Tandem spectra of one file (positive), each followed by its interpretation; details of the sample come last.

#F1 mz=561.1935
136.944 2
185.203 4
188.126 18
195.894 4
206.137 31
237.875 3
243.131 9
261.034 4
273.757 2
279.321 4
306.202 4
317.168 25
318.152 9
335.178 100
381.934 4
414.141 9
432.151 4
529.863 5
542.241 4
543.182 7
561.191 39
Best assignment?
Tentative composition C20H37N2O14S+. Confidence 0.65. Eluted at 112 s.
Assigned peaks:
m/z 188.126 C9H18NO3+
m/z 206.137 C9H20NO4+
m/z 243.131 C11H19N2O4+
m/z 261.034 C17H9OS+
m/z 317.168 C14H25N2O6+
m/z 318.152 C14H24NO7+
m/z 335.178 C14H27N2O7+
m/z 432.151 C15H30NO11S+
m/z 543.182 C20H35N2O13S+
m/z 561.191 precursor

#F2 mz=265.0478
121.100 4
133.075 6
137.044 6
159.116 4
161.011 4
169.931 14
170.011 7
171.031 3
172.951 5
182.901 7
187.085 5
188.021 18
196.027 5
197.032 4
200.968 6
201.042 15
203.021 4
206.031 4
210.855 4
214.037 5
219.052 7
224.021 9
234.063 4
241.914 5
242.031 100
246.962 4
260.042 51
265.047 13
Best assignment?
Small ions: 137.044 C5H5N4O+, 133.075 C8H9N2+. Eluted at 116 s.

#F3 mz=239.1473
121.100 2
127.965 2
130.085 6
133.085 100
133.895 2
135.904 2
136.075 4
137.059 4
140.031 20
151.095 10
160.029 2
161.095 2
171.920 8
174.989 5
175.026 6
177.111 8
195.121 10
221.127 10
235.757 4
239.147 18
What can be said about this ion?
Likely pentaethylene glycol, OCCOCCOCCOCCOCCO (C10H22O6, [M+H]+). Class: Organooxygen compounds. Confidence 0.88. Eluted at 119 s.
Chance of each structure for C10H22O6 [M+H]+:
pentaethylene glycol, OCCOCCOCCOCCOCCO: 0.88
something else: 0.12
Assigned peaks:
m/z 133.085 C6H13O3+ (piece *CCOCCOCCO)
m/z 137.059 C8H9O2+
m/z 151.095 C6H15O4+ (piece *OCCOCCOCCO)
m/z 177.111 C8H17O4+ (piece *CCOCCOCCOCCO)
m/z 195.121 C8H19O5+
m/z 239.147 precursor

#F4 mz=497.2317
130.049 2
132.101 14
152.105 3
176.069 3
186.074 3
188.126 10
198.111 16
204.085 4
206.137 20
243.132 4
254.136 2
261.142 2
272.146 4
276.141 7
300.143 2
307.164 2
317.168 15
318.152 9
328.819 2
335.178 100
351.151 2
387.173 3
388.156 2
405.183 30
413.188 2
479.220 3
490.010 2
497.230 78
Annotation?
Likely formula C20H36N2O12 ([M+H]+, ion C20H37N2O12+). Confidence 0.84. Eluted at 120 s.
Assigned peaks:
m/z 132.101 C6H14NO2+
m/z 188.126 C9H18NO3+
m/z 198.111 C10H16NO3+
m/z 206.137 C9H20NO4+
m/z 243.132 C11H19N2O4+
m/z 272.146 C13H22NO5+
m/z 276.141 C12H22NO6+
m/z 317.168 C14H25N2O6+
m/z 318.152 C14H24NO7+
m/z 335.178 C14H27N2O7+
m/z 405.183 C17H29N2O9+
m/z 497.230 precursor

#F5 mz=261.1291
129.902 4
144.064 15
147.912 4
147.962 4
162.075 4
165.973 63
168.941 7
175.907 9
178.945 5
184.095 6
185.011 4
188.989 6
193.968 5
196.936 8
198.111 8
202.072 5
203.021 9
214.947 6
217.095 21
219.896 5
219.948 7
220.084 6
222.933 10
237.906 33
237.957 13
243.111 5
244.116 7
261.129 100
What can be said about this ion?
Tentative composition C10H22NaO6+. Another ion of the same compound would help confirm this. Some main peaks are unassigned, so the spectrum may be mixed. Eluted at 121 s.

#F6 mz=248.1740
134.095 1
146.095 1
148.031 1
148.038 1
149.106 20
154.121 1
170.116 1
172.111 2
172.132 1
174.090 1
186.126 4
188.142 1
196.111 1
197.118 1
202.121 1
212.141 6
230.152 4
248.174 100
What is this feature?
Small ions: 172.111 C12H14N+, 149.106 C9H13N2+. Eluted at 123 s.

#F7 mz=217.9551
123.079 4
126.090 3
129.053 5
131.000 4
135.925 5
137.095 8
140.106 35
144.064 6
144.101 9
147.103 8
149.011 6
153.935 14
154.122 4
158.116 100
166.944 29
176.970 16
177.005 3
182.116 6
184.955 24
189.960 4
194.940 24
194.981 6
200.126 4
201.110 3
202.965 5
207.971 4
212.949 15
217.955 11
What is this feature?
Likely inorganic or metal-containing ion. This scan alone may not settle the call. Confidence 0.78. Eluted at 123 s.

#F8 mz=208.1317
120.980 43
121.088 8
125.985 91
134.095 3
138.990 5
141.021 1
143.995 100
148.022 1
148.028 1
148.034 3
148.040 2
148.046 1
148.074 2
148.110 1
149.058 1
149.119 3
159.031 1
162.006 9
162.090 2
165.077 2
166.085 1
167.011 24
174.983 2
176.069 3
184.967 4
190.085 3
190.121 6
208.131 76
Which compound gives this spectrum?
The ion is C12H18NO2+. This scan alone may not settle the call. Some main peaks are unassigned, so the spectrum may be mixed. Eluted at 124 s.

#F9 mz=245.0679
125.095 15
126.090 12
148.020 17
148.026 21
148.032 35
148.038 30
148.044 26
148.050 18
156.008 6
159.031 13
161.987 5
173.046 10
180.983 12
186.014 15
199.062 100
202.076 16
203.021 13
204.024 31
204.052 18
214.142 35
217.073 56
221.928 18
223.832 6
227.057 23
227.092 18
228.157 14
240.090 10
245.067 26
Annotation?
Mass differences fit H2O to 227.057, CO to 217.073, C3H6 to 203.021, CH2O2 to 199.062. Small ions: 126.090 C7H12NO+, 125.095 C8H13O+. Eluted at 126 s.

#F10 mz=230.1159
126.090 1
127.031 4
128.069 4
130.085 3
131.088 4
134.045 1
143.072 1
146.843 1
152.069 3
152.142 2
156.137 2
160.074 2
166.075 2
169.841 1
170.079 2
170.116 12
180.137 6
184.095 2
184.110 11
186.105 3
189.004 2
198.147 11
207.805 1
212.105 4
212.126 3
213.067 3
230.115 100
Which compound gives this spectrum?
The ion is C14H16NO2+. Eluted at 128 s.

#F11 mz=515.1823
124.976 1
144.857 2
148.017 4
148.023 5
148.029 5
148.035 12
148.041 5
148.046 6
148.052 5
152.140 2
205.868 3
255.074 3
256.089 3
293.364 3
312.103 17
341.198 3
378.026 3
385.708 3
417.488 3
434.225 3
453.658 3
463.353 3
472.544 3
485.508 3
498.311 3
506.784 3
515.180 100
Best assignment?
Likely formula C20H32N2O12 ([M+Na]+, ion C20H32N2NaO12+). Another ion of the same compound would help confirm this. Confidence 0.82. Eluted at 128 s.
Assigned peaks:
m/z 148.023 C4H6NO5+
m/z 152.140 C8H19NNa+
m/z 255.074 C14H11N2O3+
m/z 312.103 C12H19NNaO7+
m/z 515.180 precursor

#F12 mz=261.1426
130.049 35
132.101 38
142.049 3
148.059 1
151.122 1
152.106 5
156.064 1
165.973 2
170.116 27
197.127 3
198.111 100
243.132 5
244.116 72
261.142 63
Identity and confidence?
[M+H]+ of C11H20N2O5; a weak lead is gamma-Glutamylleucine, CC(C)CC(NC(=O)CCC(N)C(=O)O)C(=O)O or something close to it. Confidence 0.64. Eluted at 129 s.
Chance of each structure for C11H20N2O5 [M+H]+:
gamma-Glutamylleucine, CC(C)CC(NC(=O)CCC(N)C(=O)O)C(=O)O: 0.64
gamma-Glu-Ile, CCC(C)C(NC(=O)CCC(N)C(=O)O)C(=O)O: 0.09
something else: 0.27
Assigned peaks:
m/z 130.049 C5H8NO3+
m/z 132.101 C6H14NO2+
m/z 152.106 C9H14NO+
m/z 170.116 C9H16NO2+
m/z 198.111 C10H16NO3+
m/z 243.132 C11H19N2O4+
m/z 244.116 C11H18NO5+
m/z 261.142 precursor

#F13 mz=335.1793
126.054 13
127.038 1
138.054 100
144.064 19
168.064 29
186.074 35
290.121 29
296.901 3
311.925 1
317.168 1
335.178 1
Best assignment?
Tentative composition C14H27N2O7+. Class: Organooxygen compounds. Confidence 0.77. Eluted at 131 s.
Assigned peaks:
m/z 126.054 C6H8NO2+
m/z 138.054 C7H8NO2+
m/z 144.064 C6H10NO3+
m/z 168.064 C8H10NO3+
m/z 186.074 C8H12NO4+
m/z 290.121 C12H20NO7+
m/z 335.178 precursor

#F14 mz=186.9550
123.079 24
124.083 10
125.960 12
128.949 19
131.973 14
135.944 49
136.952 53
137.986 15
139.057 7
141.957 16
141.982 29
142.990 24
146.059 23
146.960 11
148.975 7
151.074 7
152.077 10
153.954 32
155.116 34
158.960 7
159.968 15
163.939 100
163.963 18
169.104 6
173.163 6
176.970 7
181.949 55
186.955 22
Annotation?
Likely inorganic or metal-containing ion. Confidence 0.80. Eluted at 131 s.

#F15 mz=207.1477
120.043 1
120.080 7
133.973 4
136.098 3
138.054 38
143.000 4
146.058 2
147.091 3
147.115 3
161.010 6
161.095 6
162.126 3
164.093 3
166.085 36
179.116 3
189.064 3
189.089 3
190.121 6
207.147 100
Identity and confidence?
Tentative composition C12H19N2O+. This spectrum alone may not be enough to confirm it. Eluted at 134 s.

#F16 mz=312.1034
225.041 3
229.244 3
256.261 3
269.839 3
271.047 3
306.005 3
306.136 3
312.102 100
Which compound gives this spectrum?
The ion is C12H19NNaO7+. Another ion of the same compound would help confirm this. Eluted at 136 s.

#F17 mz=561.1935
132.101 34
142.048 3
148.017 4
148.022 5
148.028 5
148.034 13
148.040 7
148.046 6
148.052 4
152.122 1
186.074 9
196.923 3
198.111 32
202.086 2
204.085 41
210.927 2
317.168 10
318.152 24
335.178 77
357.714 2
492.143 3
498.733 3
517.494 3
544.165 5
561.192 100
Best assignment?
Tentative composition C20H37N2O14S+. Confidence 0.53. Eluted at 137 s.
Assigned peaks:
m/z 132.101 C6H14NO2+
m/z 148.022 C4H6NO5+
m/z 148.040 C5H10NO2S+
m/z 186.074 C8H12NO4+
m/z 198.111 C10H16NO3+
m/z 204.085 C8H14NO5+
m/z 317.168 C14H25N2O6+
m/z 318.152 C14H24NO7+
m/z 335.178 C14H27N2O7+
m/z 544.165 C20H34NO14S+
m/z 561.192 precursor

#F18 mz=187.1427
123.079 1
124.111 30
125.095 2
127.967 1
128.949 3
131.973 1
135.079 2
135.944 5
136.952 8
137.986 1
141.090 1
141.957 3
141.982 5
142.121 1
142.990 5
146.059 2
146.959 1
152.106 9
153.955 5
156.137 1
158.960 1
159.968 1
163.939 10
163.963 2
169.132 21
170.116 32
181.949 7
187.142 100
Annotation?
Likely formula C9H18N2O2 ([M+H]+, ion C9H19N2O2+). Confidence 0.76. Eluted at 137 s.
Assigned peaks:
m/z 123.079 C8H11O+
m/z 124.111 C8H14N+
m/z 125.095 C8H13O+
m/z 152.106 C9H14NO+
m/z 169.132 C9H17N2O+
m/z 170.116 C9H16NO2+
m/z 187.142 precursor

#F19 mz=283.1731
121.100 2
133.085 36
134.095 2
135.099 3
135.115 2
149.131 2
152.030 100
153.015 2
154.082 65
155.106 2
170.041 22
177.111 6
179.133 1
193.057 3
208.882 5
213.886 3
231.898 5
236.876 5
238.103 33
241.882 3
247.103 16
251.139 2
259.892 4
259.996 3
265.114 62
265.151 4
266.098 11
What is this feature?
The ion is C12H27O7+. This scan alone may not settle the call. Eluted at 138 s.

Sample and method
MS platform: Orbitrap Fusion
Preparation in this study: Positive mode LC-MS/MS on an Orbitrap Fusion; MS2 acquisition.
Method: positive mode, MS2, Orbitrap Fusion
Title: DOM Interlab-LCMS 2021 - lab20
